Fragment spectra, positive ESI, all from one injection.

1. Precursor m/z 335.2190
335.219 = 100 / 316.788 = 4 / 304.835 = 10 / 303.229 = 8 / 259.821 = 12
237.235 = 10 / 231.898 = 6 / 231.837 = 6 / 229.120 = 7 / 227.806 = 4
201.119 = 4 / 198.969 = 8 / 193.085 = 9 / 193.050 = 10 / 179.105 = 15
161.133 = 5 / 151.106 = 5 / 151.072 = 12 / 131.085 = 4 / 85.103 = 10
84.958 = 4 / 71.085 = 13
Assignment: Best ion formula, uncertain: C18H32NaO4+.

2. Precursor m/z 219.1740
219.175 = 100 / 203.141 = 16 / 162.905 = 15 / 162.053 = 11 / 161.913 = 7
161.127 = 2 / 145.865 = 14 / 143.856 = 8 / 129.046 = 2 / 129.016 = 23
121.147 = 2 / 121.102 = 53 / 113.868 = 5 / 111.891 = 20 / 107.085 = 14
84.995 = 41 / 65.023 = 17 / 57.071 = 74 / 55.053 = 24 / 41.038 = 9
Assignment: Ion C15H23O+, likely [M+H]+ of C15H22O; structure open.

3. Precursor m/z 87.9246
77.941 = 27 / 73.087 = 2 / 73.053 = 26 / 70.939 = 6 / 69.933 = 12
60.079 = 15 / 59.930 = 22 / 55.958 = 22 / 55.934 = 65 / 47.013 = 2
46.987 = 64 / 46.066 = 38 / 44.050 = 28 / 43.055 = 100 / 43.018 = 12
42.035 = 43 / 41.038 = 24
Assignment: Likely inorganic or metal-containing ion. Estimated probability 0.80.

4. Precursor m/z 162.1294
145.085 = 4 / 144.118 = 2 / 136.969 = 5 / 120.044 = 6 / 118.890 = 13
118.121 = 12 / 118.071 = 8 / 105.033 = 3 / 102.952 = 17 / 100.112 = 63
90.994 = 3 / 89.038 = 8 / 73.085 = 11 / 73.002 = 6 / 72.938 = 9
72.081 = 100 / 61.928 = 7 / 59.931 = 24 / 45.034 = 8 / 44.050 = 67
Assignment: Small ions: 100.112 C6H14N+, 72.081 C4H10N+, 44.050 C2H6N+.

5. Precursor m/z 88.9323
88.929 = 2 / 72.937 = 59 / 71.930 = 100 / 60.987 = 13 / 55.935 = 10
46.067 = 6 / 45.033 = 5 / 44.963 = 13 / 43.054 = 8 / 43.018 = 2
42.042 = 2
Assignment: Likely inorganic or metal-containing ion. Estimated probability 0.80.

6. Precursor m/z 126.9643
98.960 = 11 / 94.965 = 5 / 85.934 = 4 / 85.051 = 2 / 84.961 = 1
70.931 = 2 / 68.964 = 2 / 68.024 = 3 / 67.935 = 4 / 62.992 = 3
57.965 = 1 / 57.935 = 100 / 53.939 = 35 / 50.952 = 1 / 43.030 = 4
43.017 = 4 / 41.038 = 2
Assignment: Likely inorganic or metal-containing ion. Estimated probability 0.80.

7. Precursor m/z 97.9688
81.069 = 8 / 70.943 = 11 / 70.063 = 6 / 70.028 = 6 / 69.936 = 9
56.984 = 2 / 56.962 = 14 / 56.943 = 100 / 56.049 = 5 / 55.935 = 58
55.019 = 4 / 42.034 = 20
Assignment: Likely inorganic or metal-containing ion. Estimated probability 0.80.

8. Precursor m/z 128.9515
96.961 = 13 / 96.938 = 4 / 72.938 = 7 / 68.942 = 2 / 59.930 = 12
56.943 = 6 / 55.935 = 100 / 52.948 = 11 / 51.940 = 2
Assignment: Likely inorganic or metal-containing ion. Estimated probability 0.80.

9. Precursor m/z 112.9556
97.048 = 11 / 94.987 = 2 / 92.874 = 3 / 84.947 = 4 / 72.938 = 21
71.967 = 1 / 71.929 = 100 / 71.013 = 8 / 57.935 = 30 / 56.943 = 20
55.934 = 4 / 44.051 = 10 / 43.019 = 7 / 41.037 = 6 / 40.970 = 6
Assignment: Likely inorganic or metal-containing ion. Estimated probability 0.80.

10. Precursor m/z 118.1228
118.124 = 20 / 100.112 = 25 C6H14N+ loss of H2O / 89.932 = 2 / 88.075 = 1 / 88.013 = 1
76.931 = 1 / 74.097 = 12 C4H12N+ loss of C2H4O / 73.937 = 2 / 72.937 = 8 / 72.081 = 34 C4H10N+ loss of C2H6O
71.929 = 4 / 70.064 = 1 / 62.982 = 1 / 59.931 = 2 / 59.073 = 100
58.065 = 59 C3H8N+ loss of C3H8O / 56.051 = 2 / 55.935 = 1 / 46.066 = 4 C2H8N+ loss of C4H8O / 45.034 = 12 C2H5O+ loss of C4H11N
44.050 = 38 C2H6N+ loss of C4H10O / 42.034 = 1
Assignment: Likely N,N-Diethylethanolamine, CCN(CC)CCO (C6H15NO, [M+H]+). Estimated probability 0.80.
Ranked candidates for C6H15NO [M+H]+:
  0.80 N,N-Diethylethanolamine, CCN(CC)CCO
  0.20 none of these

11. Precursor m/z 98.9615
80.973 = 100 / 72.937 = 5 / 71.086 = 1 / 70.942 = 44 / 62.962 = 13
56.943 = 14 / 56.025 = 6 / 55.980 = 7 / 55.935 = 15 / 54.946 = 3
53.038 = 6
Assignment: Likely inorganic or metal-containing ion. Estimated probability 0.80.

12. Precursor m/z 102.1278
102.127 = 46 C6H16N+ precursor / 85.007 = 3 / 74.927 = 8 / 74.097 = 18 / 74.061 = 15
73.937 = 16 / 72.937 = 28 / 72.081 = 7 C4H10N+ loss of C2H6 / 72.045 = 4 / 58.065 = 100 C3H8N+ loss of C3H8
57.934 = 3 / 57.071 = 9 C4H9+ loss of C2H7N / 57.034 = 4 / 56.942 = 2 / 56.050 = 4
56.002 = 1 / 55.957 = 2 / 52.940 = 5 / 46.064 = 4 / 46.027 = 2
43.054 = 7 C3H7+ loss of C3H9N / 41.039 = 5 C3H5+ loss of C3H11N
Assignment: [M+H]+ of C6H15N; best candidate, uncertain: Triethylamine, CCN(CC)CC. Class: Organonitrogen compounds. Estimated probability 0.59.
Ranked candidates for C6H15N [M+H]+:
  0.59 Triethylamine, CCN(CC)CC
  0.41 none of these

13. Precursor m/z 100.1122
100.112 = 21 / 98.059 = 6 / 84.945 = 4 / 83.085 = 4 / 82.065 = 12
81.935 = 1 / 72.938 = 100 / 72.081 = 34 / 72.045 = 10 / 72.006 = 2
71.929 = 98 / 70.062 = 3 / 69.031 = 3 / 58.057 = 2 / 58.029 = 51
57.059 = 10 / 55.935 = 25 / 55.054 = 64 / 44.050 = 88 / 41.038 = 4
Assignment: Ion C6H14N+, likely [M+H]+ of C6H13N; structure open.

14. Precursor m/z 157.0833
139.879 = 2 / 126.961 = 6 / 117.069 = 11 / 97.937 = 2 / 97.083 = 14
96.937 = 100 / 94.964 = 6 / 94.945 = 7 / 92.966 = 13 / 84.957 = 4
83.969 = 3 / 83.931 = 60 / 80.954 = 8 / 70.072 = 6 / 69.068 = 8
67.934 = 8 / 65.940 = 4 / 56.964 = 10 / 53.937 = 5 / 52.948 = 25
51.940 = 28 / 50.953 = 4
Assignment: Likely inorganic or metal-containing ion. Estimated probability 0.80.

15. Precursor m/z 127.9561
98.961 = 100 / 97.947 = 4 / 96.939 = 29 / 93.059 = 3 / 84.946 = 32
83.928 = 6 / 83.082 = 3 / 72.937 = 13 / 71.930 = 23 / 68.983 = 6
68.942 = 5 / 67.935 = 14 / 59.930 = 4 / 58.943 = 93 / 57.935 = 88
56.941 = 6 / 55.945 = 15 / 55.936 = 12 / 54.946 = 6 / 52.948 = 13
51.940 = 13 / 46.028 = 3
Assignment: Likely inorganic or metal-containing ion. Estimated probability 0.80.

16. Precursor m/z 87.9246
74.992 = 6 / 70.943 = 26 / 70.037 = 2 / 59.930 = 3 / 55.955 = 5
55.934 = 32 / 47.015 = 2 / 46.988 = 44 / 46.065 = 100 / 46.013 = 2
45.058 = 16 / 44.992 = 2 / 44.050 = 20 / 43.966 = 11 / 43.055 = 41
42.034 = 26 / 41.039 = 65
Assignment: Unassigned.

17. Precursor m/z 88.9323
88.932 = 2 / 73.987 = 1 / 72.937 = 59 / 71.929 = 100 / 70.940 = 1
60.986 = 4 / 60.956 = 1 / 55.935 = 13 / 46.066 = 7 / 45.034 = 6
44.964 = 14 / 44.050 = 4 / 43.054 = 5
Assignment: Likely inorganic or metal-containing ion. Estimated probability 0.80.

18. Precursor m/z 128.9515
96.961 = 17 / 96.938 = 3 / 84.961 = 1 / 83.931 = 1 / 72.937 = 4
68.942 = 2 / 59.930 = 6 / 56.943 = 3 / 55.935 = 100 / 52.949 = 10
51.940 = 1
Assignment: Likely inorganic or metal-containing ion. Estimated probability 0.80.

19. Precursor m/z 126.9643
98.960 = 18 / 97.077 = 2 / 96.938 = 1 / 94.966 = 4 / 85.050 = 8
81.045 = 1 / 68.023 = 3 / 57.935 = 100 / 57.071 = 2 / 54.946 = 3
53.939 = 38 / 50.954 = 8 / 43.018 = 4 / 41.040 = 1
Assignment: Likely inorganic or metal-containing ion. Estimated probability 0.80.

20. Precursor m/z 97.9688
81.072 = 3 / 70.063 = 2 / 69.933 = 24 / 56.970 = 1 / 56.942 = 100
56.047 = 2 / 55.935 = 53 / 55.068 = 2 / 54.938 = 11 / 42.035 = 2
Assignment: Likely inorganic or metal-containing ion. Estimated probability 0.80.

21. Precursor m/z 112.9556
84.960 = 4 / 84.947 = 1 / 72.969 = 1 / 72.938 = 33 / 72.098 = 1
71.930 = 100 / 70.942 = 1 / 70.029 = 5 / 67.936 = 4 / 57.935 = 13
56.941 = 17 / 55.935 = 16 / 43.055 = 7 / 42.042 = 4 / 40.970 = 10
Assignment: Likely inorganic or metal-containing ion. Estimated probability 0.80.

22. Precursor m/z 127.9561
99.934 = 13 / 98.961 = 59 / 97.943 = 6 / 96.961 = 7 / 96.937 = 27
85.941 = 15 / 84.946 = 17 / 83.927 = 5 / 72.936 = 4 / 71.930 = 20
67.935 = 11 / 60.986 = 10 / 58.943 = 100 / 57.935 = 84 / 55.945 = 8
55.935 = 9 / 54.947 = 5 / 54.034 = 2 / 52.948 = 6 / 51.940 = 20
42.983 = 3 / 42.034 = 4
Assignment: Likely inorganic or metal-containing ion. Estimated probability 0.80.

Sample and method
Source: Homo sapiens
Instrument: 6545 Q-TOF LC/MS
Study: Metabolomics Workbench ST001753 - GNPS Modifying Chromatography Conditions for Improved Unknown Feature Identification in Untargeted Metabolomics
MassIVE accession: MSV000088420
